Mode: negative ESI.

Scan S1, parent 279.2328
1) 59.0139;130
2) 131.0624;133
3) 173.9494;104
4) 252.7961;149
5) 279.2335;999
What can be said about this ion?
Ion formula C18H31O2-; adduct and structure open. This scan alone may not settle the call. The spectrum may be mixed. Retention 1.0 min. CE 30.

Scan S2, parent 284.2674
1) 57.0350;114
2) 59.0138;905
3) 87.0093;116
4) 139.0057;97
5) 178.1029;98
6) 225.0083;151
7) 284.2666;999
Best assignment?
No confident match or formula. The spectrum may be mixed. Retention 1.0 min. CE 30.

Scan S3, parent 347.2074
1) 59.0138;999 "C2H3O2-"
2) 77.8866;152
3) 87.0088;176 "C3H3O3-"
4) 93.9496;150
5) 182.9661;167
6) 302.2387;167
7) 328.1872;212
What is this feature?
Best ion formula, uncertain: C17H31O7-. This scan alone may not settle the call. (p = 0.89) The spectrum may be mixed. Retention 1.0 min. CE 30.

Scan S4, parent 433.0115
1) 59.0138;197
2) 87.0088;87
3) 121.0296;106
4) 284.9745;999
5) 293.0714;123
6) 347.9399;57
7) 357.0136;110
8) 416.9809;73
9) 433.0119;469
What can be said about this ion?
No annotation. Retention 1.0 min. CE 30.

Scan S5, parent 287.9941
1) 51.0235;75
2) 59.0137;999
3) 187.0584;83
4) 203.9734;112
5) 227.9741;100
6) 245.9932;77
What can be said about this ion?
Losses from the precursor: C2H4O2 to 227.9741. Ranked ion formulas (unconfirmed): C8H8N3O5P2- (66% of fragment height); C10H8Cl2N3O3- (66% of fragment height). Retention 1.0 min. CE 30.

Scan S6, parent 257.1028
1) 59.0137;574 "C2H3O2-"
2) 73.0295;643 "C3H5O2-"
3) 87.0088;624 "C3H3O3-"
4) 115.0410;461 "C5H7O3-"
5) 153.0926;962 "C9H13O2-"
6) 257.1046;999 "C12H17O6- precursor"
Identity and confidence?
Best ion formula, uncertain: C12H17O6-. (p = 0.87) The spectrum may be mixed. Retention 1.0 min. CE 30.

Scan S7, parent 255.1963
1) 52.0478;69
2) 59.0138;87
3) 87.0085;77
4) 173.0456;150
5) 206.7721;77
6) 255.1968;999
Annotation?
Best ion formula, uncertain: C15H27O3-. The spectrum may be mixed. Retention 1.0 min. CE 30.

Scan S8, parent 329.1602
1) 59.0138;999 "C2H3O2-"
2) 83.8962;129
3) 87.0088;164 "C3H3O3-"
4) 110.8876;124
5) 143.0715;175 "C7H11O3-"
6) 329.1624;368 "C16H25O7- precursor"
Best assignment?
Best ion formula, uncertain: C16H25O7-. This scan alone may not settle the call. (p = 0.85) The spectrum may be mixed. Retention 1.0 min. CE 30.

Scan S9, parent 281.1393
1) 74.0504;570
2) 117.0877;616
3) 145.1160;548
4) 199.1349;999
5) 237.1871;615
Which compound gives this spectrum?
Best ion formula, uncertain: C15H21O5-. The spectrum may be mixed. Retention 1.0 min. CE 30.

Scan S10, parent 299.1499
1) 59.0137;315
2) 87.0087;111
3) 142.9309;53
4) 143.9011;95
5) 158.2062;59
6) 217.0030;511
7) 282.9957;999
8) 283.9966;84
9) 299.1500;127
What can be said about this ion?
Best ion formula, uncertain: C15H23O6-. This ion alone may not settle the call. The spectrum may be mixed. Retention 1.0 min. CE 30.

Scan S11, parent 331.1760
1) 59.0138;999 "C2H3O2-"
2) 68.0832;65
3) 87.0090;130 "C3H3O3-"
4) 97.0480;60
5) 103.8562;60
6) 136.1729;61
7) 143.1074;60 "C8H15O2-"
8) 144.9814;65
9) 151.9950;71
10) 188.9873;64
11) 249.1525;164
12) 271.1199;124
Annotation?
Best ion formula, uncertain: C16H27O7-. This scan alone may not settle the call. (p = 0.71) The spectrum may be mixed. Retention 1.0 min. CE 30.

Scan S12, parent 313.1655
1) 59.0137;999 "C2H3O2-"
2) 79.9575;339
3) 143.9020;288
4) 295.0692;356
5) 313.1667;196 "C16H25O6- precursor"
What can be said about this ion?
Ion formula C16H25O6-; adduct and structure open. This scan alone may not settle the call. (p = 0.90) The spectrum may be mixed. Retention 1.0 min. CE 30.

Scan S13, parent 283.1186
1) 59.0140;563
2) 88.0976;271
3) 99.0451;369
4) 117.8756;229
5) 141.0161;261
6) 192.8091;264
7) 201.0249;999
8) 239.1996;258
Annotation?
Ion formula C14H19O6-; adduct and structure open. This ion alone may not settle the call. The spectrum may be mixed. Retention 1.0 min. CE 30.

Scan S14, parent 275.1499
1) 59.0139;999 "C2H3O2-"
2) 99.0451;351 "C5H7O2-"
3) 152.8918;283
4) 163.0339;614
5) 266.1924;302
6) 275.1515;779 "C13H23O6- precursor"
What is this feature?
Best ion formula, uncertain: C13H23O6-. (p = 0.77) The spectrum may be mixed. Retention 1.0 min. CE 30.

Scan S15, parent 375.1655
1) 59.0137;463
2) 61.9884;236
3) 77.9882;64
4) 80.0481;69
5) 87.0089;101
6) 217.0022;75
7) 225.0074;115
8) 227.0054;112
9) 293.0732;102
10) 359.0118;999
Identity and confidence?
Best ion formula, uncertain: C17H27O9-. This scan alone may not settle the call. Some main peaks are unassigned, so the spectrum may be mixed. The spectrum may be mixed. Retention 1.0 min. CE 30.

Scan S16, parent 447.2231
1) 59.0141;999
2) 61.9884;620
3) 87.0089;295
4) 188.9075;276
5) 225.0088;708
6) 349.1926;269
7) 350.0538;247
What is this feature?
Best ion formula, uncertain: C21H35O10-. Some main peaks are unassigned, so the spectrum may be mixed. The spectrum may be mixed. Retention 1.0 min. CE 30.

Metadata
Sample origin: Caenorhabditis elegans
Acquired on: Thermo Orbitrap ID-X Tribrid
Study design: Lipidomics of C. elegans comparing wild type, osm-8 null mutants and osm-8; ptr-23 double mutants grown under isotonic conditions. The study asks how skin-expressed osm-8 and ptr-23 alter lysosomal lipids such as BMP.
Sample: time: day 1 adult; method: negative mode lipidomics, C18; genotype: osm-8(dr170) mutant; material: whole worms (day 1 adults); medium: NGM plates with OP50, 51 mM NaCl
Project: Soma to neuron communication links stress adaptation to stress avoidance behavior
